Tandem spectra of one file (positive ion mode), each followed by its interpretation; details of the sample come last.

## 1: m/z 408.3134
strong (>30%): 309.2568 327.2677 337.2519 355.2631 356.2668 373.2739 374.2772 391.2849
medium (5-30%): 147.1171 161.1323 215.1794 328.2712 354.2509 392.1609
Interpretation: Fragments: 373.2739 C24H37O3+, 355.2631 C24H35O2+. Tentatively 12-Ketolithocholic acid, CC(CCC(=O)O)C1CCC2C3CCC4CC(O)CCC4(C)C3CC(=O)C12C (C24H38O4, [M+NH4]+). Observed at 278 s.
Structure candidates for C24H38O4 [M+NH4]+, most likely first: 12-Ketolithocholic acid, CC(CCC(=O)O)C1CCC2C3CCC4CC(O)CCC4(C)C3CC(=O)C12C 0.56 | 7beta-Hydroxy-12-oxo-5beta-cholan-24-oic Acid, CC(CCC(=O)O)C1CCC2C3C(O)CC4CCCCC4(C)C3CC(=O)C12C 0.07 | 3a,7k-chenodeoxy-cholic-acid, CC(CCC(=O)O)C1CCC2C3C(=O)CC4CC(O)CCC4(C)C3CCC12C 0.06 | something else 0.31

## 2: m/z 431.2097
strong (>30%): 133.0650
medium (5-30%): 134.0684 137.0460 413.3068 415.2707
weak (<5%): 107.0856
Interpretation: C24H31O7+; most likely C24H30O7 as [M+H]+. No structure assigned. Likely class: Benzene and substituted derivatives. Observed at 281 s.

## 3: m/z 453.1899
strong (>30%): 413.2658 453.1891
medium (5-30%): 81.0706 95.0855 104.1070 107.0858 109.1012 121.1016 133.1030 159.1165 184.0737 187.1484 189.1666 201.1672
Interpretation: Low-mass fragments fit 121.1016 C9H13+, 104.1070 C5H14NO+, 95.0855 C7H11+. Observed at 281 s.

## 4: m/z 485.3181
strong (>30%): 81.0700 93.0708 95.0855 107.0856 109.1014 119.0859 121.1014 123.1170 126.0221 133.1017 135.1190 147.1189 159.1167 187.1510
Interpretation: Low-mass fragments fit 123.1170 C9H15+, 121.1014 C9H13+, 95.0855 C7H11+. Observed at 283 s.

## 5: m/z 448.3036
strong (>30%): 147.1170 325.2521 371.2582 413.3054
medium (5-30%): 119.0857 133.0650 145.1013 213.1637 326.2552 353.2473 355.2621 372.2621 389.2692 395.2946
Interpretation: Main product ions: 371.2582 C24H35O3+, 325.2521 C23H33O+, 147.1170 C11H15+. C26H42NO5+; most likely C26H38O5 as [M+NH4]+. No structure assigned. Likely class: Steroids and steroid derivatives. Observed at 294 s.

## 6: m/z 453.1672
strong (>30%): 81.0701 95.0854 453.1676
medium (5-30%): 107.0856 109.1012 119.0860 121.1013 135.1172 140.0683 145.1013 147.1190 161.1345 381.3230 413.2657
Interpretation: Low-mass fragments fit 121.1013 C9H13+, 95.0854 C7H11+, 81.0701 C6H9+. Observed at 296 s.

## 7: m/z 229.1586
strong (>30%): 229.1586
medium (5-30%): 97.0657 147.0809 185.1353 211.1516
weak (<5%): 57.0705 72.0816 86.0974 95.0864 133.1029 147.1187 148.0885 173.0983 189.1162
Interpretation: Low-mass fragments fit 97.0657 C6H9O+, 95.0864 C7H11+, 57.0705 C4H9+. Observed at 311 s.

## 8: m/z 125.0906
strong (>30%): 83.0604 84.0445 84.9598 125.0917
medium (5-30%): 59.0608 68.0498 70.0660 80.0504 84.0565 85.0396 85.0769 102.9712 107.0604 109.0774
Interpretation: Tentative composition C6H10N3+. What was isolated is the M+1 isotope of that ion. Observed at 314 s.

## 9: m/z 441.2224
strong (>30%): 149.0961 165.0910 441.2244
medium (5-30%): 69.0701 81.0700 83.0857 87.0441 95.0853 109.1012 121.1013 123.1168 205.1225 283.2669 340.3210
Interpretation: Tentative composition C24H34NaO6+. This ion alone may not settle the call. Observed at 323 s.

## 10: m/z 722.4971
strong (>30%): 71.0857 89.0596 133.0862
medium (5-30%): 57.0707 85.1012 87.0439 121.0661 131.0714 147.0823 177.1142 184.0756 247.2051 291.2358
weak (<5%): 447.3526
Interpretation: Low-mass fragments fit 89.0596 C4H9O2+, 87.0439 C4H7O2+, 71.0857 C5H11+. Observed at 325 s.

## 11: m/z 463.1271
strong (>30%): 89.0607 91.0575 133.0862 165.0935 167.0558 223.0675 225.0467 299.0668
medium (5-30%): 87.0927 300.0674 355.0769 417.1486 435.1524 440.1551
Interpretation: Tentative composition C23H22F3N2O3S+. A better scan would help confirm this. Observed at 337 s.

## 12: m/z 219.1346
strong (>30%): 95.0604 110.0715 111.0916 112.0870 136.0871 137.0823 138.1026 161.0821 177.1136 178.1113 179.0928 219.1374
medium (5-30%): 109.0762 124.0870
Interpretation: Ion formula C10H15N6+; adduct and structure open. Observed at 355 s.

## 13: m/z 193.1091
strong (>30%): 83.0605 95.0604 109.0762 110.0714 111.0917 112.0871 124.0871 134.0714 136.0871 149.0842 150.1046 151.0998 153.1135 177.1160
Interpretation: Losses from the precursor: C2H2O to 151.0998, HNCO to 150.1046. Tentative composition C9H13N4O+. The call may need more than this one scan. Observed at 372 s.

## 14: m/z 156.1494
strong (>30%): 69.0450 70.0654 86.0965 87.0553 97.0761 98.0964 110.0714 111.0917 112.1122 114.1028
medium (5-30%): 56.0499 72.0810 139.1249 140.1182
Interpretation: Losses from the precursor: C3H6 to 114.1028, C2H7N to 111.0917, C3H9N to 97.0761. C8H18N3+; most likely C8H17N3 as [M+H]+. No structure assigned. Observed at 375 s.

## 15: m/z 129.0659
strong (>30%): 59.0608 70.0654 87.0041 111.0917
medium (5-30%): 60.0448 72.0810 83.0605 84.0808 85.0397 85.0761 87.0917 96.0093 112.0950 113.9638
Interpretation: Losses from the precursor: CO2 to 85.0761. C5H9N2O2+; most likely C5H8N2O2 as [M+H]+. No structure assigned. Much of the strong signal is not assigned to this ion. Observed at 380 s.

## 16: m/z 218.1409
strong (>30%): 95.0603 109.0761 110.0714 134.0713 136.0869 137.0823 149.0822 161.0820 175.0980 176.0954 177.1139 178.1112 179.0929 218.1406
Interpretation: Ion formula C11H16N5+; adduct and structure open. A better scan would help confirm this. Observed at 460 s.

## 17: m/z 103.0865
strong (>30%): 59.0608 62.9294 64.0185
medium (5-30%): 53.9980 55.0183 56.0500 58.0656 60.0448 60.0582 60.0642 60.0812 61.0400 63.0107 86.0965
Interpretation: Losses from the precursor: CH3NO to 58.0656. Fragment formulas: 59.0608 C2H7N2+, 56.0500 C3H6N+. C4H11N2O+; most likely C4H10N2O as [M+H]+. No structure assigned. Observed at 462 s.

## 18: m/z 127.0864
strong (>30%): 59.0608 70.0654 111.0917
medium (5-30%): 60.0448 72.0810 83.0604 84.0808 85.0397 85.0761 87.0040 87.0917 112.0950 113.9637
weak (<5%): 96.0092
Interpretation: Losses from the precursor: C2H2O to 85.0761. Ion formula C6H11N2O+; adduct and structure open. Observed at 463 s.

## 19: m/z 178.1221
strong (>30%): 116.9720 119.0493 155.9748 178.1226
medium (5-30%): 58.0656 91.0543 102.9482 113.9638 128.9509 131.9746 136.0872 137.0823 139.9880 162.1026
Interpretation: Losses from the precursor: C3H9N to 119.0493. Tentative composition C11H16NO+. Observed at 467 s.

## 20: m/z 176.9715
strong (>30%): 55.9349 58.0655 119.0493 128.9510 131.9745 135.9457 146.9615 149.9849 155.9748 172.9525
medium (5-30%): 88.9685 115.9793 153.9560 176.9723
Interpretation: Likely inorganic or metal-containing ion. Observed at 477 s.

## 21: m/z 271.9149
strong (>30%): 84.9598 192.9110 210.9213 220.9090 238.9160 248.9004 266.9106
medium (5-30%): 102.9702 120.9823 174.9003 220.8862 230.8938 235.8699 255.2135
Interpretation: Likely inorganic or metal-containing ion. Observed at 478 s.

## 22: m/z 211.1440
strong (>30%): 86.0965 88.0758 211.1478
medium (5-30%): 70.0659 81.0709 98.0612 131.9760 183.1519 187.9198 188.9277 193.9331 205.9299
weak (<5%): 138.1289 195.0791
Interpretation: Low-mass fragments fit 88.0758 C4H10NO+, 86.0965 C5H12N+, 70.0659 C4H8N+. Observed at 489 s.

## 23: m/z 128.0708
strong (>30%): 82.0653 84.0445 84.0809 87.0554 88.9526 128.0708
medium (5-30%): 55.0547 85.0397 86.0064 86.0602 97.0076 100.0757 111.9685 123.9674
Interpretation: Losses from the precursor: CO to 100.0757, C2H2O to 86.0602, CO2 to 84.0809, CH2O2 to 82.0653. C6H10NO2+; most likely C6H9NO2 as [M+H]+. No structure assigned. Observed at 493 s.
Structure candidates for C6H11NO3 [M+H-H2O]+, most likely first: Allysine, NC(CCCC=O)C(=O)O 0.10 | 5-oxo-norleucine, CC(=O)CCC(N)C(=O)O 0.05 | something else 0.85

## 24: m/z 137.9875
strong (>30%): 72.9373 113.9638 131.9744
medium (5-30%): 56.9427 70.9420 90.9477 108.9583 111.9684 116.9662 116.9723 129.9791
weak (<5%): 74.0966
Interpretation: Likely inorganic or metal-containing ion. Observed at 498 s.

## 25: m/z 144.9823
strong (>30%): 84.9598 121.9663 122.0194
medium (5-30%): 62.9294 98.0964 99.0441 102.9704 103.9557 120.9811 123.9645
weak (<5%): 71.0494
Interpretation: Likely inorganic or metal-containing ion. Observed at 528 s.

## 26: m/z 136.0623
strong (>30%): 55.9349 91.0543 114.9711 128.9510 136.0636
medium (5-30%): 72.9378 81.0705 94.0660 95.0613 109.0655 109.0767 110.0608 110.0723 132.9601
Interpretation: Low-mass fragments fit 95.0613 C5H7N2+, 94.0660 C6H8N+, 91.0543 C7H7+. Observed at 534 s.

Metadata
Organism or sample type: Mus musculus
Acquired on: Q-Exactive
Preparation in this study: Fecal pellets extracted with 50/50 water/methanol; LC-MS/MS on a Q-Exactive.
This injection: material: feces; dose: 8 weeks; latitude and longitude as deposited: 32.84 N, 117.26 W; genotype: LDLR knockout; cage: 4; treatment: room air control; medium: high-fat diet; time: collection 12; setting: On counter; extract: 50/50 water/methanol
Dataset: Mouse Fecal Metabolites
Accession: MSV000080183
